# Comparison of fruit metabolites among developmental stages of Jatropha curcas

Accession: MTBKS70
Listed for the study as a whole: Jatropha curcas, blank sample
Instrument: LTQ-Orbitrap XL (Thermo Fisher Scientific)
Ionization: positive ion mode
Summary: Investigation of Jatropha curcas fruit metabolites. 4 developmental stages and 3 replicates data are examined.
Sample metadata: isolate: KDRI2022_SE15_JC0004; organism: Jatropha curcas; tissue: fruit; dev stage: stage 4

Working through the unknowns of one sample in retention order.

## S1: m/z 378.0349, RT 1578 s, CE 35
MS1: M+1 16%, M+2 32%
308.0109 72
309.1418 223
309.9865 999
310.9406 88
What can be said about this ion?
Likely inorganic or metal-containing ion. This scan alone may not settle the call.

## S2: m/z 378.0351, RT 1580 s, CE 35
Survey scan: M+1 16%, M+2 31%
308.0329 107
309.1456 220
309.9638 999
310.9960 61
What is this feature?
Likely inorganic or metal-containing ion. This scan alone may not settle the call.

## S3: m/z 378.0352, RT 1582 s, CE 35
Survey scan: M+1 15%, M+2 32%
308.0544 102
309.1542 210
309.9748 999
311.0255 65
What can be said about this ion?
Likely inorganic or metal-containing ion. This scan alone may not settle the call.

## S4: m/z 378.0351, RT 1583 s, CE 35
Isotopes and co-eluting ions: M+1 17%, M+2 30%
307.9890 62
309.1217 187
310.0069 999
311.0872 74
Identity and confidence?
Likely inorganic or metal-containing ion. This scan alone may not settle the call.

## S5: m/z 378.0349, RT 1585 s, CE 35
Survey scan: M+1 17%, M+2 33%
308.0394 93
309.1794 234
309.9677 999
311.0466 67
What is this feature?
Likely inorganic or metal-containing ion. This scan alone may not settle the call.

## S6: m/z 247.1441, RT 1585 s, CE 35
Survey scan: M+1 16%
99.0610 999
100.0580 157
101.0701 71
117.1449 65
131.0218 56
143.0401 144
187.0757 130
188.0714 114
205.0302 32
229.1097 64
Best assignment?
Tentative composition C14H19N2O2+. The call may need more than this one scan. Some main peaks are unassigned, so the spectrum may be mixed.

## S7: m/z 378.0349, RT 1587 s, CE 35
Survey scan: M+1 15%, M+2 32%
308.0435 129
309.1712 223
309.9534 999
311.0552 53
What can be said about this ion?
Likely inorganic or metal-containing ion. This scan alone may not settle the call.

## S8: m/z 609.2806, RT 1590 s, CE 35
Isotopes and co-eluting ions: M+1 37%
174.1285 35
195.0849 167 C7H15O6+
196.1010 57
224.1231 24
236.1046 95
237.2643 42
337.2484 22
365.1975 94 C20H29O6+
366.1981 139
368.2249 88
369.2543 100
397.2443 675
398.2388 999
435.1714 32
436.1884 88
437.2825 112
448.2443 686
449.2270 934 C23H33N2O7+
577.4322 76
578.3017 345
592.3129 49
593.2310 24
What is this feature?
Tentative composition C33H41N2O9+. This scan alone may not settle the call.

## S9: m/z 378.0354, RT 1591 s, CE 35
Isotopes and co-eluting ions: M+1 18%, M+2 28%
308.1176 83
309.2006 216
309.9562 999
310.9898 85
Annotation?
Likely inorganic or metal-containing ion. This scan alone may not settle the call.

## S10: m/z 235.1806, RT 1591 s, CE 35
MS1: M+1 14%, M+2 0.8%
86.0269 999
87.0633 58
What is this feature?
Tentative composition C14H23N2O+. Some main peaks are unassigned, so the spectrum may be mixed.

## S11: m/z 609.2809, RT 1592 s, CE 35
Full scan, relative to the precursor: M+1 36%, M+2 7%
174.1079 37
192.1818 25
195.0873 151 C7H15O6+
196.1150 55
236.1436 65 C17H18N+
237.2097 37
337.2300 30
365.2277 80
366.2724 137
368.1739 68
369.2027 105
397.2050 599
398.2643 999
435.3639 33
436.2689 100
437.1742 118 C24H25N2O6+
448.1963 683 C23H30NO8+
449.2698 925 C29H37O4+
577.3780 67
578.3671 348
592.2586 47 C33H38NO9+ (loss of NH3)
593.1635 25
What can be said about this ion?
Tentative composition C33H41N2O9+. This scan alone may not settle the call.

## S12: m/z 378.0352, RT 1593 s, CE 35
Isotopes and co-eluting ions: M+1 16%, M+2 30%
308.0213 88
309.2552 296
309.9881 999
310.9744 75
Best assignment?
Likely inorganic or metal-containing ion. This scan alone may not settle the call.

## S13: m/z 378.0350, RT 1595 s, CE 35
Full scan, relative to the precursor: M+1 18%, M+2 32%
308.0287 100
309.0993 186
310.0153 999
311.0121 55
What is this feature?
Likely inorganic or metal-containing ion. This scan alone may not settle the call.

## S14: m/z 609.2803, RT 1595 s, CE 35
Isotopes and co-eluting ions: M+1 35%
195.0913 159 C13H11N2+
196.1805 63
224.0368 31
236.0916 66 C12H14NO4+
237.1632 29
337.2461 25
365.2347 90
366.1797 159
368.2690 72
369.2786 84 C25H37O2+
380.2377 24
397.2610 606
398.2598 999
435.3310 50
436.2104 81 C26H30NO5+
437.1870 144
448.2178 650
449.2360 967
577.2571 58 C32H37N2O8+ (loss of CH4O)
578.2841 342
592.2423 53
593.2446 41 C32H37N2O9+ (loss of CH4)
Annotation?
Tentatively Reserpine, COC(=O)C1C2CC3c4[nH]c5cc(OC)ccc5c4CCN3CC2CC(OC(=O)c2cc(OC)c(OC)c(OC)c2)C1OC (C33H40N2O9, [M+H]+). This scan alone may not settle the call.
Ranked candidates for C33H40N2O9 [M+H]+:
  Reserpine, COC(=O)C1C2CC3c4[nH]c5cc(OC)ccc5c4CCN3CC2CC(OC(=O)c2cc(OC)c(OC)c(OC)c2)C1OC: 0.52
  Methoserpidine, COC(=O)C1C2CC3c4[nH]c5ccc(OC)cc5c4CCN3CC2CC(OC(=O)c2cc(OC)c(OC)c(OC)c2)C1OC: 0.04
  none of these: 0.44

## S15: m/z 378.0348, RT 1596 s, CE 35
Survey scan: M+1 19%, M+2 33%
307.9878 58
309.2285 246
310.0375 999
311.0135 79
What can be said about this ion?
Likely inorganic or metal-containing ion. This scan alone may not settle the call.

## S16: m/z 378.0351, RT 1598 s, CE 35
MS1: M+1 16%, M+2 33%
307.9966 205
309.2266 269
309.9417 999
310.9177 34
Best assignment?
Likely inorganic or metal-containing ion. This scan alone may not settle the call.

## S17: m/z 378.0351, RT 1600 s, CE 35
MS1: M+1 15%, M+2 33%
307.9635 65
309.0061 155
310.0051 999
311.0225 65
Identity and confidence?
Likely inorganic or metal-containing ion. This scan alone may not settle the call.

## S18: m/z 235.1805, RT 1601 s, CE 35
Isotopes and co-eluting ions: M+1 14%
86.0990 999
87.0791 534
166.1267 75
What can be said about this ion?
Tentative composition C14H23N2O+. Some main peaks are unassigned, so the spectrum may be mixed.

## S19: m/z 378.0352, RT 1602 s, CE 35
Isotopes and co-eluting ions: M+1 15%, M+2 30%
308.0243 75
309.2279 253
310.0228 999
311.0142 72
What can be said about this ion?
Likely inorganic or metal-containing ion. This scan alone may not settle the call.

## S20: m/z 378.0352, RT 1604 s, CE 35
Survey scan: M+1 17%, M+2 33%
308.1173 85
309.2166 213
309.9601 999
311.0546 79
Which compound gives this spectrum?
Likely inorganic or metal-containing ion.

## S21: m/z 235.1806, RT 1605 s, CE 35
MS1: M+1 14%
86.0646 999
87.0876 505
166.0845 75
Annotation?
Tentative composition C14H23N2O+. Some main peaks are unassigned, so the spectrum may be mixed.

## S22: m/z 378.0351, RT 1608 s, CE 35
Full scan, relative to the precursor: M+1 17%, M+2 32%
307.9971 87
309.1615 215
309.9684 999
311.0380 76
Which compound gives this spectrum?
Likely inorganic or metal-containing ion. This scan alone may not settle the call.
